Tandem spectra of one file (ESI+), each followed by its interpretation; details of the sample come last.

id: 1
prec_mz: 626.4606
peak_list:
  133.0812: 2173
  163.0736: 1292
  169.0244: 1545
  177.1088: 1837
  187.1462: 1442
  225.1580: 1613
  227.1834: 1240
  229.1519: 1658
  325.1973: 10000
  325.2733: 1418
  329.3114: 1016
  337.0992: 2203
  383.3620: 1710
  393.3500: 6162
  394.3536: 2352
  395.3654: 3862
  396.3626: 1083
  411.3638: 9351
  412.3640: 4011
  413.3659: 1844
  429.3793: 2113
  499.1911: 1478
Best ion formula, uncertain: C35H64NO8+. A better scan would help confirm this. Much of the strong signal is not assigned to this ion. It comes off at 8.2 min.

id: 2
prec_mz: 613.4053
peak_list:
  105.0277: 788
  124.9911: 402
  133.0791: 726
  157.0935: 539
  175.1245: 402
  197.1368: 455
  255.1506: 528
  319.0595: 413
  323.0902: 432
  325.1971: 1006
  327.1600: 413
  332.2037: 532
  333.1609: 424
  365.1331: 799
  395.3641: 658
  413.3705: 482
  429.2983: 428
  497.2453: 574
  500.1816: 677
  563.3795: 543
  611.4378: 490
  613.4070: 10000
Best ion formula, uncertain: C35H58NaO7+. A better scan would help confirm this. It comes off at 8.3 min.

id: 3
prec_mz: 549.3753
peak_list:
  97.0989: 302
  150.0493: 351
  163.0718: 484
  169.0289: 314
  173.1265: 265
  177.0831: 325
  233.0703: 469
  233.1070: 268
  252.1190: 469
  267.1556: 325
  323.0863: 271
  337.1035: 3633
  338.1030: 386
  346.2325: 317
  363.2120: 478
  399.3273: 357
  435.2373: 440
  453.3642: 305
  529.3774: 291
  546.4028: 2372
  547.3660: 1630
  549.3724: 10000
Best ion formula, uncertain: C30H54NaO7+. Another ion of the same compound would help confirm this. It comes off at 8.3 min.

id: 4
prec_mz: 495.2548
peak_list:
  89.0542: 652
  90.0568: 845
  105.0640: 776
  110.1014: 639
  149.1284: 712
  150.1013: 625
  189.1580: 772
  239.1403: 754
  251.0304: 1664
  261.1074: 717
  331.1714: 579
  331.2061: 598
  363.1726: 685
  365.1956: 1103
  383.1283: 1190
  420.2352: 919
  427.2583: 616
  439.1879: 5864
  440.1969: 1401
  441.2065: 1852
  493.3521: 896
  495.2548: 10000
Best ion formula, uncertain: C24H40NaO9+. Another ion of the same compound would help confirm this. It comes off at 8.4 min.

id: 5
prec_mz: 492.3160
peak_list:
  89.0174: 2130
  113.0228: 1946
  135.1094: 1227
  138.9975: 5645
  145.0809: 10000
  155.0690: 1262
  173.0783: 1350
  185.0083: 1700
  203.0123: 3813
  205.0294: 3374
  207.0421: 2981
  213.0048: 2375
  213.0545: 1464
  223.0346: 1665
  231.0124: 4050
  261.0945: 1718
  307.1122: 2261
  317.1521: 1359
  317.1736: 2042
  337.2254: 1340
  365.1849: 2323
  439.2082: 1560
Best ion formula, uncertain: C24H46NO9+. A better scan would help confirm this. Much of the strong signal is not assigned to this ion. It comes off at 8.4 min.

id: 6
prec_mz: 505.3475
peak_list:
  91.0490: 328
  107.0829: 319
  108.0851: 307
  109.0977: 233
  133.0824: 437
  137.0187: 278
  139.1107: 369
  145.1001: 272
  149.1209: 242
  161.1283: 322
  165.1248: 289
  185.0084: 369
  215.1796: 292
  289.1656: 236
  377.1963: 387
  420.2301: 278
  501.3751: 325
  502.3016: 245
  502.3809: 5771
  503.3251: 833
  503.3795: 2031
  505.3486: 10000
Best ion formula, uncertain: C30H49O6+. A better scan would help confirm this. It comes off at 8.4 min.

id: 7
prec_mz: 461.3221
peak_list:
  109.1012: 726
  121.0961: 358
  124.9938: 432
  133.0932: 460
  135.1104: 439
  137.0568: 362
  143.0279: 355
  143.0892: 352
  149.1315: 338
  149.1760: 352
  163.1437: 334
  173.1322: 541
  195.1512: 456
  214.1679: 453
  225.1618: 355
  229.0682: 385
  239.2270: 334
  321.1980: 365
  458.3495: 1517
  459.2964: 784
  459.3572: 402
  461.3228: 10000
Best ion formula, uncertain: C28H45O5+. A better scan would help confirm this. It comes off at 8.4 min.

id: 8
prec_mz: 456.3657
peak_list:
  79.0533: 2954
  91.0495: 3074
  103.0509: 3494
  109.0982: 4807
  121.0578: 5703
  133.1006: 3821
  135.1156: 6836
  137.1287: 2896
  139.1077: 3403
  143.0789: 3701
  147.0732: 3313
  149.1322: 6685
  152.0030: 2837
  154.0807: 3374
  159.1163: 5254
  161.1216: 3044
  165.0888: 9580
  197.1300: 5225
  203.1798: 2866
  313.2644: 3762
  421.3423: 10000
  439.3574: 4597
Low-mass fragments fit 159.1163 C12H15+, 149.1322 C11H17+, 135.1156 C10H15+, 133.1006 C10H13+, 79.0533 C6H7+. It comes off at 8.4 min.

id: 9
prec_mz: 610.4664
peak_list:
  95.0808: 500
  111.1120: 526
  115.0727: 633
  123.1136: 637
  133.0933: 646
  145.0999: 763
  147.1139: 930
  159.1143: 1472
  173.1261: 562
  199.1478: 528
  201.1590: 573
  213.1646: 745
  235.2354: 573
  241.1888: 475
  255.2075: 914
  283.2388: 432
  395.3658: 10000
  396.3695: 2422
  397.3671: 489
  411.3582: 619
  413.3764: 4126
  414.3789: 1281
Likely formula C35H60O7 ([M+NH4]+, ion C35H64NO7+). Much of the strong signal is not assigned to this ion. It comes off at 8.4 min.

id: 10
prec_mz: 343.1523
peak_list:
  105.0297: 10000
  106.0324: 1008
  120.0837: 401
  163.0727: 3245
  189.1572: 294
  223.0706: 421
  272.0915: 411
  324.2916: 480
Composition C20H23O5+; not identified further. A better scan would help confirm this. Much of the strong signal is not assigned to this ion. It comes off at 8.4 min.

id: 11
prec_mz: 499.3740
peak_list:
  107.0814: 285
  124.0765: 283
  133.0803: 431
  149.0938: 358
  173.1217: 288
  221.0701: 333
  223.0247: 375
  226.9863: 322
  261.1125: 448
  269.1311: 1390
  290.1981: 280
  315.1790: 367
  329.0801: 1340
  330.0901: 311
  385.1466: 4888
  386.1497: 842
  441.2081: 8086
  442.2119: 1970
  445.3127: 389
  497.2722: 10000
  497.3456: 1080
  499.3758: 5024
Best ion formula, uncertain: C30H52NaO4+. A better scan would help confirm this. Much of the strong signal is not assigned to this ion. It comes off at 8.5 min.

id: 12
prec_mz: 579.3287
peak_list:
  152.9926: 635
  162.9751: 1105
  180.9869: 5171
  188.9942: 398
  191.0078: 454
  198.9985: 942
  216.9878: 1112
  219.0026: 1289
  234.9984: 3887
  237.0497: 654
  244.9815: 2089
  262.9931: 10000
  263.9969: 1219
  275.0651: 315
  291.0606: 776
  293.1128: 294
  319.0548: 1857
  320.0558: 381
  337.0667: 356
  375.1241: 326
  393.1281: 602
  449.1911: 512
Likely formula C28H51O10P ([M+H]+, ion C28H52O10P+). Another ion of the same compound would help confirm this. It comes off at 8.5 min.
Peaks:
  449.1911: C20H34O9P+
  393.1281: C16H26O9P+
  291.0606: C11H16O7P+
  262.9931: C8H8O8P+
  234.9984: C7H8O7P+

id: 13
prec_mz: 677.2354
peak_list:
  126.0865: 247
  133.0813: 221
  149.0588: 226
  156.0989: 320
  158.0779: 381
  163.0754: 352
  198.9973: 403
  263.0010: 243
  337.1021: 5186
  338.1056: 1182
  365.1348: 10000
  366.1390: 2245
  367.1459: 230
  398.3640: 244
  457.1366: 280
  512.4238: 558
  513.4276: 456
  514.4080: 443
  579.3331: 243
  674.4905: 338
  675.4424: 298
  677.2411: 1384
Ranked ion formulas (unconfirmed): C26H42N2NaO17+ (score 0.10, explains 73%). It comes off at 8.5 min.

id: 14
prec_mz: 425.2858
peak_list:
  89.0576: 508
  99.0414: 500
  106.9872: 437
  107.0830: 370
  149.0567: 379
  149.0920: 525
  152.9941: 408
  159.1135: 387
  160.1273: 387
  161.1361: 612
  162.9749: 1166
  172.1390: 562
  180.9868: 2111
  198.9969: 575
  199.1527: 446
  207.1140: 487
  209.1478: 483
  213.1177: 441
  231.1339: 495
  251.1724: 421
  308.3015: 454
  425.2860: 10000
Best ion formula, uncertain: C22H42NaO6+. A better scan would help confirm this. It comes off at 8.5 min.

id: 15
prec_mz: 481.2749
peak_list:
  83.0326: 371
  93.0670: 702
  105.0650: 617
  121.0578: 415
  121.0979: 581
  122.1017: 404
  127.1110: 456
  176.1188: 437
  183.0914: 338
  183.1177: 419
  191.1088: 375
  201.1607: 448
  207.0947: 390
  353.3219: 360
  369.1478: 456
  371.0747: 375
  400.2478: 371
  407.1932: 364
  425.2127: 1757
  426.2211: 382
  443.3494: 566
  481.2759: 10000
Composition C24H42NaO8+; not identified further. Another ion of the same compound would help confirm this. It comes off at 8.5 min.

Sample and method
Source: Homo sapiens
Instrument: maXis
Study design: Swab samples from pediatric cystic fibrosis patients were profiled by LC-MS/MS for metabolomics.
Clinical group: pediatric cystic fibrosis
Method: maXis LC-MS/MS
Dataset: Pediatric CF samples
Keywords: Cystic fibrosis, pediatric
